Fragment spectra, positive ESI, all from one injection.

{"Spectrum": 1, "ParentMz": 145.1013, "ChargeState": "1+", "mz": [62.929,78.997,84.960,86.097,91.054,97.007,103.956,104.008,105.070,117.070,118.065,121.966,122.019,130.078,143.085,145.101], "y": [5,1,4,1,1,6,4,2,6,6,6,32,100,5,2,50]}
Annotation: Composition C11H13+; not identified further. May be an in-source fragment. Some main peaks are unassigned, so the spectrum may be mixed. tR 178 s.

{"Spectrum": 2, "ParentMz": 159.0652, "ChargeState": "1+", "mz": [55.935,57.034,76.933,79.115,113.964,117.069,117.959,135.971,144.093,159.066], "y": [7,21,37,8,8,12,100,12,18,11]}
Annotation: Ion formula probably C7H11O4+. This scan alone may not settle the call. tR 180 s.

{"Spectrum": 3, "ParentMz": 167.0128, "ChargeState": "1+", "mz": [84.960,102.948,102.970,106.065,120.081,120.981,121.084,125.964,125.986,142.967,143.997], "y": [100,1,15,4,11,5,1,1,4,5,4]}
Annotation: Reads as calcium adduct ion (CaC5H7N2O2+). tR 182 s.

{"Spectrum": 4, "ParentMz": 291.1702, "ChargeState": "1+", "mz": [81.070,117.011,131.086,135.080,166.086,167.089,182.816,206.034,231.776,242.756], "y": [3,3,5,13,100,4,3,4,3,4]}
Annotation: Likely formula C16H22N2O3 ([M+H]+, ion C16H23N2O3+). This scan alone may not settle the call. tR 183 s.

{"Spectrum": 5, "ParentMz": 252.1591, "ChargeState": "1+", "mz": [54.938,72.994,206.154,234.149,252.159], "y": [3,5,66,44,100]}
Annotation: Neutral losses: H2O to 234.149, CH2O2 to 206.154. Likely formula C14H21NO3 ([M+H]+, ion C14H22NO3+). tR 183 s.

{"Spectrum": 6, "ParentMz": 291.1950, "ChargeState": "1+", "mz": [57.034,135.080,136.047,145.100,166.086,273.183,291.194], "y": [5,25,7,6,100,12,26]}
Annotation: Ion formula probably C18H27O3+. Some main peaks are unassigned, so the spectrum may be mixed. tR 183 s.

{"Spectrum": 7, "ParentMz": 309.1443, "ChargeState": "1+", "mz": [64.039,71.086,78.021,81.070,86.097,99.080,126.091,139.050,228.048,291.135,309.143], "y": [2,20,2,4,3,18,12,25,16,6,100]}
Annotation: Neutral losses: H2O to 291.135. Likely formula C15H20N2O5 ([M+H]+, ion C15H21N2O5+). This scan alone may not settle the call. tR 186 s.

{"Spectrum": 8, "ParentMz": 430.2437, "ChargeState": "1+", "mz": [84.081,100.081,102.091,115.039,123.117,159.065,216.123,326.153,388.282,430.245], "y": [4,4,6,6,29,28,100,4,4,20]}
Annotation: [M+H]+ of C21H35NO8, probably COC(=O)CCC(=O)OCCN1C(C)(C)CC(OC(=O)CCC(=O)OC)CC1(C)C. Class: Carboxylic acids and derivatives. tR 186 s.
Ranked candidates for C21H35NO8 [M+H]+: COC(=O)CCC(=O)OCCN1C(C)(C)CC(OC(=O)CCC(=O)OC)CC1(C)C (0.76) | something else (0.24)

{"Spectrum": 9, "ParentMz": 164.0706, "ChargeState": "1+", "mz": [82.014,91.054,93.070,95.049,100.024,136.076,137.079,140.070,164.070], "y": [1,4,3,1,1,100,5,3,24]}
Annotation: Neutral losses: CO to 136.076. Composition C9H10NO2+; not identified further. This scan alone may not settle the call. tR 187 s.

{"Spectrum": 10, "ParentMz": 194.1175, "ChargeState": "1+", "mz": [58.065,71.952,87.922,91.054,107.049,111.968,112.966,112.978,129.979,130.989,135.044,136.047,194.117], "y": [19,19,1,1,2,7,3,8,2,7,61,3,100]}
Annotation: Neutral losses: C3H9N to 135.044. Fragment formulas: 135.044 C8H7O2+, 58.065 C3H8N+. Likely formula C11H16NO2 ([M]+, ion C11H16NO2+). tR 188 s.
Ranked candidates for C11H16NO2 [M]+: (4-carboxyphenyl)methyl-trimethylazanium, C[N+](C)(C)Cc1ccc(C(=O)O)cc1 (0.48) | (3-carboxyphenyl)methyl-trimethylazanium, C[N+](C)(C)Cc1cccc(C(=O)O)c1 (0.03) | something else (0.49)

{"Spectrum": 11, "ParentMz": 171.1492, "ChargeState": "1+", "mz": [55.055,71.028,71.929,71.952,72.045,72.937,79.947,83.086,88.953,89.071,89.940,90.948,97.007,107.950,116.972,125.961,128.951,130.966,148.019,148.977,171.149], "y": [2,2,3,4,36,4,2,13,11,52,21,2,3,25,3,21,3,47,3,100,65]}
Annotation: Ion formula probably C9H19N2O+. Some main peaks are unassigned, so the spectrum may be mixed. tR 189 s.

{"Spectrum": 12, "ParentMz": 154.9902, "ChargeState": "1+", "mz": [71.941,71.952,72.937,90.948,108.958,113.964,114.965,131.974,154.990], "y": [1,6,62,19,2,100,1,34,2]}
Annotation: Likely inorganic or metal-containing ion. tR 189 s.

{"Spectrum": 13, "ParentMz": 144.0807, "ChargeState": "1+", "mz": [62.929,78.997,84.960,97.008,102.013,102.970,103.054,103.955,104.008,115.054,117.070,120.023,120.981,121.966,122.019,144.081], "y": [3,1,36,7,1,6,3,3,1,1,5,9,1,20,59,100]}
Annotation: Composition C10H10N+; not identified further. This ion alone may not settle the call. Some main peaks are unassigned, so the spectrum may be mixed. tR 189 s.

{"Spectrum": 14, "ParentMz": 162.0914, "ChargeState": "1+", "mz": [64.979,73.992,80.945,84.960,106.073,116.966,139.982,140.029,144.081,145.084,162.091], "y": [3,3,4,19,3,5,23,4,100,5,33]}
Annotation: Neutral losses: H2O to 144.081. [M+H]+ of C10H11NO, probably Indole-3-ethanol, OCCc1c[nH]c2ccccc12. Class: Indoles and derivatives. tR 191 s.
Ranked candidates for C10H11NO [M+H]+: Indole-3-ethanol, OCCc1c[nH]c2ccccc12 (0.73) | something else (0.27)

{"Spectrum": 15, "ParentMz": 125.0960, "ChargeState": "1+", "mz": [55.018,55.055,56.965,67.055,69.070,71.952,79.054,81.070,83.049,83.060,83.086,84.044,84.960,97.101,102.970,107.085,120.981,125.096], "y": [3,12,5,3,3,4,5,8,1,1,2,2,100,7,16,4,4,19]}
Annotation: Peaks explained: 97.101 C7H13+, 81.070 C6H9+, 55.055 C4H7+. Likely formula C8H12O ([M+H]+, ion C8H13O+). Some main peaks are unassigned, so the spectrum may be mixed. tR 195 s.

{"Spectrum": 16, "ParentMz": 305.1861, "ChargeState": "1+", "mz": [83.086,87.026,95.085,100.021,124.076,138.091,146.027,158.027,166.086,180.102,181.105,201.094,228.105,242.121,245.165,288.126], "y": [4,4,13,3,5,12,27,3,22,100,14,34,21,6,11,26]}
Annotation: Neutral losses: C2H4O2 to 245.165. Composition C17H25N2O3+; not identified further. This scan alone may not settle the call. tR 197 s.

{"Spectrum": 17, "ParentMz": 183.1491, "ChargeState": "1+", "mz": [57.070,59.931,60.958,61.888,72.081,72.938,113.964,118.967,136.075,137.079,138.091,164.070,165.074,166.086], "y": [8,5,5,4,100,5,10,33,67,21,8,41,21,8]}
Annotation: Composition C10H19N2O+; not identified further. Some main peaks are unassigned, so the spectrum may be mixed. tR 201 s.

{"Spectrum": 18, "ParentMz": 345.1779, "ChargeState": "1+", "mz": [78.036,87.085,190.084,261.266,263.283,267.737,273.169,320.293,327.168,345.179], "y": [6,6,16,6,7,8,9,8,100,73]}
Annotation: Neutral losses: H2O to 327.168. Ion formula probably C17H26N2NaO4+. This ion alone may not settle the call. tR 205 s.

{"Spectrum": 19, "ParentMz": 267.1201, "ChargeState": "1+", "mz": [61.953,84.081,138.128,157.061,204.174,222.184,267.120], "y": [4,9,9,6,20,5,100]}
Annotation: By mass alone: 84.081 C5H10N+. tR 211 s.

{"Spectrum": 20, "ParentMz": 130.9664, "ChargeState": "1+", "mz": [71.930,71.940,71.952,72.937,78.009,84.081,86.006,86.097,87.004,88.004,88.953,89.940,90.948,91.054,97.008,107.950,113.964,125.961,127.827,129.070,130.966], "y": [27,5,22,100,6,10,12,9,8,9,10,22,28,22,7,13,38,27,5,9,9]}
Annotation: Likely inorganic or metal-containing ion. tR 213 s.

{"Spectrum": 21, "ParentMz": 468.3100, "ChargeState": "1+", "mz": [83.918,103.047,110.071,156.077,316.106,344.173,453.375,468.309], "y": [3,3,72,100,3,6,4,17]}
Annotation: By mass alone: 156.077 C6H10N3O2+, 110.071 C5H8N3+. tR 215 s.

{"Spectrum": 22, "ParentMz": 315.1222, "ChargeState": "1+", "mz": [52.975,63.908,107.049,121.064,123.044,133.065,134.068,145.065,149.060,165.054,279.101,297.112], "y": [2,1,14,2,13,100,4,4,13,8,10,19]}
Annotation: Neutral losses: H2O to 297.112. Tentatively 6-Hydroxyenterolactone, O=C1OCC(Cc2cccc(O)c2)C1Cc1cc(O)ccc1O or a related isomer (C18H18O5, [M+H]+). Class: Furanoid lignans. tR 215 s.
Ranked candidates for C18H18O5 [M+H]+: 5-Hydroxyenterolactone, O=C1OCC(Cc2cccc(O)c2)C1Cc1cc(O)cc(O)c1 (0.26) | 4'-Hydroxyenterolactone, O=C1OCC(Cc2ccc(O)c(O)c2)C1Cc1cccc(O)c1 (0.10) | 4-Hydroxyenterolactone, O=C1OCC(Cc2cccc(O)c2)C1Cc1ccc(O)c(O)c1 (0.08) | 6'-Hydroxyenterolactone, O=C1OCC(Cc2cc(O)ccc2O)C1Cc1cccc(O)c1 (0.04) | 6-Hydroxyenterolactone, O=C1OCC(Cc2cccc(O)c2)C1Cc1cc(O)ccc1O (0.04) | something else (0.48)

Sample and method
Source: Rattus
MS platform: Q Exactive
Preparation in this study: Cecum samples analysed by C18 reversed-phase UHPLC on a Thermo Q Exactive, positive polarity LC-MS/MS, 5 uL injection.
Material: cecum
Method: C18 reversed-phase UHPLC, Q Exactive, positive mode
Study: SEED - Rat Cecum
